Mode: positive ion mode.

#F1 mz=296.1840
80.054 (33), 81.056 (2), 84.043 (2), 87.045 (9, C4H7O2+), 89.059 (100), 90.066 (7), 91.076 (3), 102.068 (27), 107.071 (4, C4H11O3+), 110.880 (2), 111.072 (3), 124.080 (10), 131.068 (3), 133.087 (95), 134.090 (8), 146.091 (4), 155.099 (16), 164.105 (4), 167.104 (2), 177.112 (27), 186.117 (2), 190.119 (2), 199.127 (9), 221.138 (9), 239.148 (5), 265.153 (2), 274.170 (2), 289.033 (2)
Call: Ion formula probably C16H26NO4+. A better scan would help confirm this. Retention 3.0 min.

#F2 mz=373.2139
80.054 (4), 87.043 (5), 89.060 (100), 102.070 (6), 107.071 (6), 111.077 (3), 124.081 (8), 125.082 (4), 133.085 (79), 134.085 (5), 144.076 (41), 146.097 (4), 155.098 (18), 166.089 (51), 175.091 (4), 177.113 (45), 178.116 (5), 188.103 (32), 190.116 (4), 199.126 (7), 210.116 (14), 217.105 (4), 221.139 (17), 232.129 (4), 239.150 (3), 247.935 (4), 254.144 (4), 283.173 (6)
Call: Probably not a sample metabolite as such: magnesium adduct ion, MgC11H33N4O8+. Retention 3.2 min.

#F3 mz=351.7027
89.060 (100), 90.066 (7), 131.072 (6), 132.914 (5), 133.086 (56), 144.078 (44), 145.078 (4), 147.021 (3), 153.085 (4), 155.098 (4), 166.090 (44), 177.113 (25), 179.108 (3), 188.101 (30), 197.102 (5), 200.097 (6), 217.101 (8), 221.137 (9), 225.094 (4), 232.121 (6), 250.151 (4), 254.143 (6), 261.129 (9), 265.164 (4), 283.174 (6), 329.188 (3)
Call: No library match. No confident formula. By mass alone: 89.060 C4H9O2+. Retention 3.2 min.

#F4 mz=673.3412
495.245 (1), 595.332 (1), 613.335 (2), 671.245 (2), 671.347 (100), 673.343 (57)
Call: Ion formula probably C28H58KO15+. This ion alone may not settle the call. Some main peaks are unassigned, so the spectrum may be mixed. Retention 3.1 min.

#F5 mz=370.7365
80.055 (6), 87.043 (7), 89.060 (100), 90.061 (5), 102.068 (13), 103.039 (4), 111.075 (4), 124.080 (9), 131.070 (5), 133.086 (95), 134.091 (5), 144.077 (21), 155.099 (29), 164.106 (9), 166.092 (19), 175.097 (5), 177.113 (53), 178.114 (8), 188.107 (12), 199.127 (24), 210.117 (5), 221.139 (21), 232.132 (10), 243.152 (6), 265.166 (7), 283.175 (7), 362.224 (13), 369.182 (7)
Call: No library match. No confident formula. By mass alone: 89.060 C4H9O2+, 87.043 C4H7O2+. Retention 3.2 min.

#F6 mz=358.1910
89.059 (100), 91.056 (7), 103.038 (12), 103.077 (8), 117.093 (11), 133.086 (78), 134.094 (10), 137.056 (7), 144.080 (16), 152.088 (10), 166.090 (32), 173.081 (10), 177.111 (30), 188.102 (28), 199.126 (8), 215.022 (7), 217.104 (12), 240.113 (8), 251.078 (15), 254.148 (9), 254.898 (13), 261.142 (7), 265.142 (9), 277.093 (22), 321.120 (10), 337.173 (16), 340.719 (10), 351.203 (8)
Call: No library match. No confident formula. By mass alone: 103.038 C4H7O3+, 89.059 C4H9O2+. Retention 3.2 min.

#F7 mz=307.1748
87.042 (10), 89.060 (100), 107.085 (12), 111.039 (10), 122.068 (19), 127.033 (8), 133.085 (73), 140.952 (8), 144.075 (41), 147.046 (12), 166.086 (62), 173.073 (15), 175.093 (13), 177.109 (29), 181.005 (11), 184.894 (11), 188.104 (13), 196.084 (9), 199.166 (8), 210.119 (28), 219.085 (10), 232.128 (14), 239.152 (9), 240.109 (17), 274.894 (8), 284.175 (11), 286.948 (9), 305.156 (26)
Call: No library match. No confident formula. By mass alone: 107.085 C8H11+, 89.060 C4H9O2+. Retention 3.0 min.

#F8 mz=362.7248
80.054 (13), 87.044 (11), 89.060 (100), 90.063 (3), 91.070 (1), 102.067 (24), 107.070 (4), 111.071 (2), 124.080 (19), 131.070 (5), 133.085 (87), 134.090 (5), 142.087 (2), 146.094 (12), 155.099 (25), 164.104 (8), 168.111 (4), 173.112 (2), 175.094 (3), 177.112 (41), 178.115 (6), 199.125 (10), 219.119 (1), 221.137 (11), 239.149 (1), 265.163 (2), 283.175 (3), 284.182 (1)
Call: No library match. No confident formula. By mass alone: 89.060 C4H9O2+, 87.044 C4H7O2+. Retention 3.2 min.

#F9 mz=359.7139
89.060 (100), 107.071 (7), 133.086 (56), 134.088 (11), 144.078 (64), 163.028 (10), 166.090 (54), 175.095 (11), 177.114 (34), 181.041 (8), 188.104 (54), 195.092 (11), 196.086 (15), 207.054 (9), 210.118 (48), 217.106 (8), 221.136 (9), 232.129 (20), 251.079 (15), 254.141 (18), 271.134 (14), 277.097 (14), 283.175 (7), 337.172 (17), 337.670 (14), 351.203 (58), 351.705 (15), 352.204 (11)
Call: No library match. No confident formula. By mass alone: 107.071 C4H11O3+, 89.060 C4H9O2+. Retention 3.2 min.

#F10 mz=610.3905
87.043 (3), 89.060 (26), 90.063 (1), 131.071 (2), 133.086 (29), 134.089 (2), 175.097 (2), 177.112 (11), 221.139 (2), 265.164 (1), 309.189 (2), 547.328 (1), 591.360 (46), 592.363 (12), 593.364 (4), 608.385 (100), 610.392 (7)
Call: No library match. No confident formula. By mass alone: 89.060 C4H9O2+. Retention 3.0 min.

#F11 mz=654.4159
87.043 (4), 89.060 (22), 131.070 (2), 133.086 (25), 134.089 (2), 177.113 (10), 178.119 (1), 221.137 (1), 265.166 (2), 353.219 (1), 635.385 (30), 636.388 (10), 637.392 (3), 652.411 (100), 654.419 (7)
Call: [M+NH4]+ of C28H58O15; best candidate, uncertain: HO-PEG14-OH, OCCOCCOCCOCCOCCOCCOCCOCCOCCOCCOCCOCCOCCOCCO. The selected precursor is its M+2 isotope peak. Retention 3.1 min.

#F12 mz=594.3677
87.044 (13, C4H7O2+), 89.060 (85, C4H9O2+), 90.063 (5), 131.069 (10, C6H11O3+), 133.086 (100), 134.089 (8), 175.099 (8), 177.112 (54), 178.120 (4), 219.120 (3), 221.138 (14, C10H21O5+), 222.140 (3), 239.147 (4), 265.164 (8, C12H25O6+), 267.168 (2), 283.174 (5, C12H27O7+), 309.190 (4, C14H29O7+), 327.204 (4), 353.213 (7), 371.230 (4), 397.241 (3), 459.283 (4), 485.305 (3), 503.315 (3), 547.333 (6, C24H51O13+), 591.359 (93), 592.361 (43), 594.373 (11, precursor)
Call: Ion C25H56NO14+, likely [M+NH4]+ of C25H52O14; structure open. Class: Organooxygen compounds. Retention 3.0 min.
Ranked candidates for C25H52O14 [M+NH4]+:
OCCOCCOCCOCCOCCOCCOCCOCCOCCOCCOCCOCCOCO (in silico) (0.08)
OCCOCCOCCOCCOCCOCCOCCOCCOCCOCCOCCOCC(O)CO (in silico) (0.05)
something else (0.87)

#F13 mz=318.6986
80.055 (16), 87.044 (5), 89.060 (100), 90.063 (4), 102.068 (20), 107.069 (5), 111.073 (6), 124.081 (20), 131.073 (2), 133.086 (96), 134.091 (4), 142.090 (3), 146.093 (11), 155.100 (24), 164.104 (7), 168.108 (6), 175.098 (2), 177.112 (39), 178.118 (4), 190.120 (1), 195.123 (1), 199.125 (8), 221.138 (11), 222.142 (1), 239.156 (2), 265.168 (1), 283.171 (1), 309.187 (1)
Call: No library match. No confident formula. By mass alone: 107.069 C4H11O3+, 89.060 C4H9O2+. Retention 3.1 min.

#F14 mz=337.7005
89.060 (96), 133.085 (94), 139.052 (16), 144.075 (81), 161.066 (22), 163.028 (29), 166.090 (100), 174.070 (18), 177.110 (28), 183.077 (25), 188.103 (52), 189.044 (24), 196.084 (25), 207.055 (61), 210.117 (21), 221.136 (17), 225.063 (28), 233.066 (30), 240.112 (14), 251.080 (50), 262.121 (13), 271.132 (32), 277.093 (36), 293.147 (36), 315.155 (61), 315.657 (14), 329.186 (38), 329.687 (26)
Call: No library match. No confident formula. By mass alone: 89.060 C4H9O2+. Retention 3.1 min.

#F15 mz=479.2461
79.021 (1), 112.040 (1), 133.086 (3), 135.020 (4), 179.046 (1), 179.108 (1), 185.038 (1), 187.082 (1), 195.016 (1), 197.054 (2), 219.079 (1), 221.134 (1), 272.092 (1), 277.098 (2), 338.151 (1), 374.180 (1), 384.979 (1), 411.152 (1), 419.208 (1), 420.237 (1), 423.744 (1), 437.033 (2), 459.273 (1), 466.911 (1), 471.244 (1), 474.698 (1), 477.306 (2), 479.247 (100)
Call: Ion formula probably C20H40NaO11+. This ion alone may not settle the call. Retention 3.1 min.

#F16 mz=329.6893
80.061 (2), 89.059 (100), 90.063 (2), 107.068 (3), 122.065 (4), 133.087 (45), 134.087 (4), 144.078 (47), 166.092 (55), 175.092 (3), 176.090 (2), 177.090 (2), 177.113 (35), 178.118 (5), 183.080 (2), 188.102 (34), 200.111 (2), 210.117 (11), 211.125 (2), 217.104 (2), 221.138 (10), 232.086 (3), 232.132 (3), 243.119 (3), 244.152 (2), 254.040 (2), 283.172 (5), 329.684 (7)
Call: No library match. No confident formula. By mass alone: 89.059 C4H9O2+. Retention 3.1 min.

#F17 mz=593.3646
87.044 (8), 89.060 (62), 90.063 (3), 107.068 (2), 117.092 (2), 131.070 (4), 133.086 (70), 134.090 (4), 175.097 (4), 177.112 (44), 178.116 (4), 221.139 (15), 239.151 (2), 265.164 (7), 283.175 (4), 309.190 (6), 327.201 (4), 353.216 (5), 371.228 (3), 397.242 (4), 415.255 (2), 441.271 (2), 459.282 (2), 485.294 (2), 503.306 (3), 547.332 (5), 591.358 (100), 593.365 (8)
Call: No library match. No confident formula. By mass alone: 89.060 C4H9O2+, 87.044 C4H7O2+. Retention 3.0 min.

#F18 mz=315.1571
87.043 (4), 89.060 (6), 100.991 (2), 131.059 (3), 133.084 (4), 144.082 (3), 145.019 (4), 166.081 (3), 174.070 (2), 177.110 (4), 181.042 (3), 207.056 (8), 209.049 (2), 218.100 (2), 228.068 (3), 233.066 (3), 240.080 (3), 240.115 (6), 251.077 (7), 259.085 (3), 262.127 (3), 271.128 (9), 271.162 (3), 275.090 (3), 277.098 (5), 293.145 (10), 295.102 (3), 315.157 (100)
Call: Ion formula probably C19H23O4+. A better scan would help confirm this. Retention 3.0 min.

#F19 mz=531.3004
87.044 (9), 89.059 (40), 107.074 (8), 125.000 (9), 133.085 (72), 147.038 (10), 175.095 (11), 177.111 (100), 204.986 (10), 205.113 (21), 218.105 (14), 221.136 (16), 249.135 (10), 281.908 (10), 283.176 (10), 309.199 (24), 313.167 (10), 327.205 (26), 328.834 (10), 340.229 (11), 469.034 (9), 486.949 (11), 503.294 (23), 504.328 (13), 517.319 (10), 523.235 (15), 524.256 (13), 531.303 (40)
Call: Ion formula probably C23H47O13+. A better scan would help confirm this. Retention 3.1 min.

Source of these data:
Species: Homo sapiens
MS platform: maXis
Study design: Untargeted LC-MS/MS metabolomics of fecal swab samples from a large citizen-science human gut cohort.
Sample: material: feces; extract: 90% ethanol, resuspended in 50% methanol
Data set: AmericanGut3K dataset
Repository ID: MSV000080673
